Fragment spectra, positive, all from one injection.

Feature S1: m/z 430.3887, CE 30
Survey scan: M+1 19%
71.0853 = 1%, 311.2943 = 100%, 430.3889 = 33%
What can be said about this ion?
Best ion formula, uncertain: C25H52NO4+. RT = 2.5 min.
Chance of each structure: 2-(1,5-dihydroxypentan-3-ylamino)ethyl octadecanoate, CCCCCCCCCCCCCCCCCC(=O)OCCNC(CCO)CCO as [M+H]+ (0.06); bis(2-hydroxyethyl)-methyl-(2-octadecanoyloxyethyl)azanium, CCCCCCCCCCCCCCCCCC(=O)OCC[N+](C)(CCO)CCO as [M]+ (0.04); other (0.90)
Fragment ions: 311.2943 C20H39O2+ loss of C5H13NO2; 430.3889 C25H52NO4+ (precursor)

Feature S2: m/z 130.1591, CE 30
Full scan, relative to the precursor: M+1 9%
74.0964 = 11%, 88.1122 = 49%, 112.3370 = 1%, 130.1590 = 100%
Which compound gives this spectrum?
The ion is C8H20N+. Likely class: Organonitrogen compounds. RT = 2.5 min.
Fragment ions: 74.0964 C4H12N+ loss of C4H8; 88.1122 C5H14N+ loss of C3H6; 130.1590 C8H20N+ (precursor)

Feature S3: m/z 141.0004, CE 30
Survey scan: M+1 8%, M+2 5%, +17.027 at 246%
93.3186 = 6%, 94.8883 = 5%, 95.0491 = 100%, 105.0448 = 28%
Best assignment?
The ion is C6H5O2S+. A better scan would help confirm this. Some main peaks are unassigned, so the spectrum may be mixed. RT = 2.6 min

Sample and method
Organism: Homo sapiens
Mass spectrometer: Thermo Q Exactive HF hybrid Orbitrap
Sample: treatment: fatty acid supplementation; time: 6 days; material: iPSC-derived cardiomyocytes; genotype: HADHA mutant; mass range: lowmz; method: reversed phase C18, positive mode
Project: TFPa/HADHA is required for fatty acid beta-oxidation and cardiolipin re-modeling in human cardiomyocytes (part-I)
